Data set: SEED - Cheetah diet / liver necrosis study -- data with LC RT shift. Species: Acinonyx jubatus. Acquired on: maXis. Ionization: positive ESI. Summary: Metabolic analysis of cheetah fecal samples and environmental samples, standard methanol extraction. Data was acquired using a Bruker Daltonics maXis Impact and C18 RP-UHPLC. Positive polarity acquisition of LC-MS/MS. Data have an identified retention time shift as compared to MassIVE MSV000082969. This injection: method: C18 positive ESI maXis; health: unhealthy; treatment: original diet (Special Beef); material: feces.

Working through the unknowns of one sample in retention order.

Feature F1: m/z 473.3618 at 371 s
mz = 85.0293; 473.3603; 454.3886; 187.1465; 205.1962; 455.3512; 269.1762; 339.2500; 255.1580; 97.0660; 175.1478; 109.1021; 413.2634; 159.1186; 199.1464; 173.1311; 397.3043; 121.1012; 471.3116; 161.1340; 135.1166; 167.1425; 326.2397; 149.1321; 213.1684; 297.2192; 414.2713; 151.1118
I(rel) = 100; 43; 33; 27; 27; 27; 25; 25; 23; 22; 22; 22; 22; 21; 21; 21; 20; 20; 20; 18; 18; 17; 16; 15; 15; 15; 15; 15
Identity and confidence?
Ion formula C30H49O4+; adduct and structure open.

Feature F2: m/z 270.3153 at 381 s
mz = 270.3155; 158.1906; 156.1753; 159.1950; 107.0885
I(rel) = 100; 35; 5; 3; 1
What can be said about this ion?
[M]+ of C18H40N, probably Dimethyldioctylammonium, CCCCCCCC[N+](C)(C)CCCCCCCC. Estimated probability 0.83.
Ranked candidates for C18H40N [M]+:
Dimethyldioctylammonium, CCCCCCCC[N+](C)(C)CCCCCCCC: 0.83
something else: 0.17
Fragment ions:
156.1753 C10H22N+
158.1906 C10H24N+
270.3155 precursor

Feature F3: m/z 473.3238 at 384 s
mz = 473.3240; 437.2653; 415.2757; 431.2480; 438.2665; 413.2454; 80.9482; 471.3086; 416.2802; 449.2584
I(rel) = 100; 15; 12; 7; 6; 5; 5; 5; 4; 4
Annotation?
Ion C27H46NaO5+, likely [M+Na]+ of C27H46O5; structure open.

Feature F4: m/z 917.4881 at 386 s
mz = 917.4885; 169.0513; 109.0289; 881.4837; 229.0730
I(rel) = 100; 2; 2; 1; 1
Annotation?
Best ion formula, uncertain: C47H74NaO16+. This scan alone may not settle the call.

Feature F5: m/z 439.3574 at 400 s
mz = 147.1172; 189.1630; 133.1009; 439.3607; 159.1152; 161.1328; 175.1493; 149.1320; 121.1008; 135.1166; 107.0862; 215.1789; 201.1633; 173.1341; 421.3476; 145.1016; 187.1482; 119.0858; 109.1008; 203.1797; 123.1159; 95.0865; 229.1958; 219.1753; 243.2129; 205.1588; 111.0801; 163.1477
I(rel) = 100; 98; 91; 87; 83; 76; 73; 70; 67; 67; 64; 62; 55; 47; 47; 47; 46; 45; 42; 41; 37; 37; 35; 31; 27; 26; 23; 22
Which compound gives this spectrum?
Precursor loses H2O to 421.3476. By mass alone: 163.1477 C12H19+, 161.1328 C12H17+, 149.1320 C11H17+, 147.1172 C11H15+, 145.1016 C11H13+, 135.1166 C10H15+, 133.1009 C10H13+, 121.1008 C9H13+, 119.0858 C9H11+, 111.0801 C7H11O+, 109.1008 C8H13+. No formula scored well. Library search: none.

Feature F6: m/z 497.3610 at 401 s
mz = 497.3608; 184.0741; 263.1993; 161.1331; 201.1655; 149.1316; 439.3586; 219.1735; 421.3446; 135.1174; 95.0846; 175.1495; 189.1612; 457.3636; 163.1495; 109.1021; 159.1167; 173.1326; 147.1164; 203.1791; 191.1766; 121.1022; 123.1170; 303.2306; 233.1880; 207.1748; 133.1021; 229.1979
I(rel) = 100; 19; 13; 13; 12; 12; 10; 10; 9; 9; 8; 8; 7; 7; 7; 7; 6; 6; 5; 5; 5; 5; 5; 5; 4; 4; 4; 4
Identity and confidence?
By mass alone: 173.1326 C13H17+, 161.1331 C12H17+, 159.1167 C12H15+, 147.1164 C11H15+, 135.1174 C10H15+, 123.1170 C9H15+. No formula scored well. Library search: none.

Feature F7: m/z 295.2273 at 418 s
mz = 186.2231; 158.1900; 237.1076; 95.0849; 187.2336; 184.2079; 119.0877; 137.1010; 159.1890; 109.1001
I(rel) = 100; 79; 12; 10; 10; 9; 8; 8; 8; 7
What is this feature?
Best ion formula, uncertain: C18H31O3+. This scan alone may not settle the call. Much of the strong signal is not assigned to this ion.

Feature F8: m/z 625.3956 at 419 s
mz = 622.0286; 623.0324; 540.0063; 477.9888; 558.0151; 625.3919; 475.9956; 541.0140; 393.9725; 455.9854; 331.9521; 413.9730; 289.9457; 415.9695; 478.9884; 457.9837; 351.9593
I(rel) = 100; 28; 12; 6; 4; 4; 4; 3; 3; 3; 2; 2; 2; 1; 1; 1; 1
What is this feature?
Best ion formula, uncertain: C34H57O10+. This spectrum alone may not be enough to confirm it. Much of the strong signal is not assigned to this ion.

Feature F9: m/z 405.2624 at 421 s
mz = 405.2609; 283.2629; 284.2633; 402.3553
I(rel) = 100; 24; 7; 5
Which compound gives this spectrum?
Tentatively misoprostol, CCCCC(C)(O)CC=CC1C(O)CC(=O)C1CCCCCCC(=O)OC (C22H38O5, [M+Na]+). Estimated probability 0.58.
Ranked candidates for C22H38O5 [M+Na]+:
misoprostol, CCCCC(C)(O)CC=CC1C(O)CC(=O)C1CCCCCCC(=O)OC: 0.58
something else: 0.42
Fragment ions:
283.2629 C18H35O2+
405.2609 precursor

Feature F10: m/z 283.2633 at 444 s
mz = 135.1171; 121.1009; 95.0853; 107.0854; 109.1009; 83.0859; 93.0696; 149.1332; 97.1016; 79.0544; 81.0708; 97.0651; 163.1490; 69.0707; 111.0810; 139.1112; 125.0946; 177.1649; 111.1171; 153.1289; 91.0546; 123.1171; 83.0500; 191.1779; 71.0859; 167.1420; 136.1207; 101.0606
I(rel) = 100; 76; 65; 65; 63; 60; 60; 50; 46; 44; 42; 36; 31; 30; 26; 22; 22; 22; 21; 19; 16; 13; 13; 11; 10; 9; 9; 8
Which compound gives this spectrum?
Ion C18H35O2+, likely [M+H]+ of C18H34O2; structure open. Estimated probability 0.86.
Fragment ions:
69.0707 C5H9+
71.0859 C5H11+
79.0544 C6H7+
81.0708 C6H9+
83.0500 C5H7O+
83.0859 C6H11+
91.0546 C7H7+
93.0696 C7H9+
95.0853 C7H11+
97.0651 C6H9O+
97.1016 C7H13+
101.0606 C5H9O2+
107.0854 C8H11+
109.1009 C8H13+
111.0810 C7H11O+
111.1171 C8H15+
121.1009 C9H13+
123.1171 C9H15+
135.1171 C10H15+
139.1112 C9H15O+
149.1332 C11H17+

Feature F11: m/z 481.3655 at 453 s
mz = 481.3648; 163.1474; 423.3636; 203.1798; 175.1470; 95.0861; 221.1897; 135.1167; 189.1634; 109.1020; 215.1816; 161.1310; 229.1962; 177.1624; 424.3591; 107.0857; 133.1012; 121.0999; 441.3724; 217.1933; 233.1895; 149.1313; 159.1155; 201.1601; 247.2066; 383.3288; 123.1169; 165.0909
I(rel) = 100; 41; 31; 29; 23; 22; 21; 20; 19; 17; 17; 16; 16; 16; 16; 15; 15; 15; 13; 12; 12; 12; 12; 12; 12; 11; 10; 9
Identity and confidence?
Ion C30H50NaO3+, likely [M+Na]+ of C30H50O3; structure open. Estimated probability 0.85.
Fragment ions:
95.0861 C7H11+
107.0857 C8H11+
109.1020 C8H13+
123.1169 C9H15+
133.1012 C10H13+
135.1167 C10H15+
163.1474 C12H19+
165.0909 C10H13O2+
189.1634 C14H21+
203.1798 C15H23+
221.1897 C15H25O+
233.1895 C16H25O+
247.2066 C17H27O+
383.3288 C25H44NaO+ loss of C5H6O2
423.3636 C30H47O+ loss of H3NaO2
441.3724 C30H49O2+ loss of HNaO
481.3648 precursor

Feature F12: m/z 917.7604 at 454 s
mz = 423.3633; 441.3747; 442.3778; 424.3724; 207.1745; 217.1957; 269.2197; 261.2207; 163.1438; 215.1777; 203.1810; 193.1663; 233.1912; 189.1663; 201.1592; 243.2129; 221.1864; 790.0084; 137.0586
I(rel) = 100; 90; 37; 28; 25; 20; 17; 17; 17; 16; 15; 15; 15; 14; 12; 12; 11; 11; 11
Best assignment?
Ion formula C60H101O6+; adduct and structure open. This scan alone may not settle the call.

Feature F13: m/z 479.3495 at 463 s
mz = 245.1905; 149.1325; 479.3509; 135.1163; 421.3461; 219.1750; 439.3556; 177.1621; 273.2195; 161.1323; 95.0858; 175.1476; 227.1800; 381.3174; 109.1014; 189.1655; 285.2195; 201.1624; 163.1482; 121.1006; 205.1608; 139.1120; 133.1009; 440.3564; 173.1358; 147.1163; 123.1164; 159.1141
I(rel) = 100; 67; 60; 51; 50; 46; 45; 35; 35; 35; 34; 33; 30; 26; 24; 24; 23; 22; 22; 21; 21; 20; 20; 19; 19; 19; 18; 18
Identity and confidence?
By mass alone: 163.1482 C12H19+, 161.1323 C12H17+, 149.1325 C11H17+, 147.1163 C11H15+, 139.1120 C9H15O+, 135.1163 C10H15+, 133.1009 C10H13+, 123.1164 C9H15+, 109.1014 C8H13+, 95.0858 C7H11+. No formula scored well. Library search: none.

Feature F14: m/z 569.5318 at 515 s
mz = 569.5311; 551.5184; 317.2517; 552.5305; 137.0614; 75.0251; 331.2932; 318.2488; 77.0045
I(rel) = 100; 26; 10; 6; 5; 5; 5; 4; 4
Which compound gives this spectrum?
Best ion formula, uncertain: C39H69O2+. This scan alone may not settle the call.

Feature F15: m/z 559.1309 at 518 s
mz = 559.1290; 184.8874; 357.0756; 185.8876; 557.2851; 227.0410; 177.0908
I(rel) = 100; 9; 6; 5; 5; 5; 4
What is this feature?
Best ion formula, uncertain: C25H27N4O7S2+. This scan alone may not settle the call.

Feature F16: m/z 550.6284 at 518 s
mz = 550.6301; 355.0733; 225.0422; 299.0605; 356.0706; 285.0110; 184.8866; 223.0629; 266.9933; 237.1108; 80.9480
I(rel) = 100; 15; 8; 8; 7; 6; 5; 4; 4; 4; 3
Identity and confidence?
Reads as siloxane background ion. Estimated probability 0.95.

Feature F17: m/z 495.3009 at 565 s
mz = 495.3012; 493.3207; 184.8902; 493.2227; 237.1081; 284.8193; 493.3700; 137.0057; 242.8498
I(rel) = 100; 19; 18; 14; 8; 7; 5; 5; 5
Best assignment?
Best ion formula, uncertain: C33H39N2O2+. This scan alone may not settle the call.

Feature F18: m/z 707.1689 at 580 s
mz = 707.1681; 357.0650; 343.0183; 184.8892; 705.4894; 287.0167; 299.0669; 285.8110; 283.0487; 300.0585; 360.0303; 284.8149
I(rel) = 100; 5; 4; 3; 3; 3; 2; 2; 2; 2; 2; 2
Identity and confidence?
Reads as siloxane background ion. This scan alone may not settle the call. Estimated probability 0.93.

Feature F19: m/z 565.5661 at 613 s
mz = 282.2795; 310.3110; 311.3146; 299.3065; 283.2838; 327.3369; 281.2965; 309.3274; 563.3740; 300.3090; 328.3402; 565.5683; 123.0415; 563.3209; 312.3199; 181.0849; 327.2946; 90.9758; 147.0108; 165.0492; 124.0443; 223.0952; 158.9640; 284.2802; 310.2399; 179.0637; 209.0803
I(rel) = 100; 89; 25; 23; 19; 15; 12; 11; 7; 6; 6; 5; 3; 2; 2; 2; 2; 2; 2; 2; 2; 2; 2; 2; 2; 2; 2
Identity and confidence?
[M+H]+ of C36H72N2O2; probably N-[2-(hexadecanoylamino)ethyl]octadecanamide, CCCCCCCCCCCCCCCCCC(=O)NCCNC(=O)CCCCCCCCCCCCCCC or a near isomer. Estimated probability 0.73.
Ranked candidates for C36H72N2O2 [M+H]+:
N-[2-(hexadecanoylamino)ethyl]octadecanamide, CCCCCCCCCCCCCCCCCC(=O)NCCNC(=O)CCCCCCCCCCCCCCC: 0.73
something else: 0.27
Fragment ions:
282.2795 C18H36NO+
299.3065 C18H39N2O+
309.3274 C20H41N2+
310.3110 C20H40NO+
327.3369 C20H43N2O+
565.5683 precursor
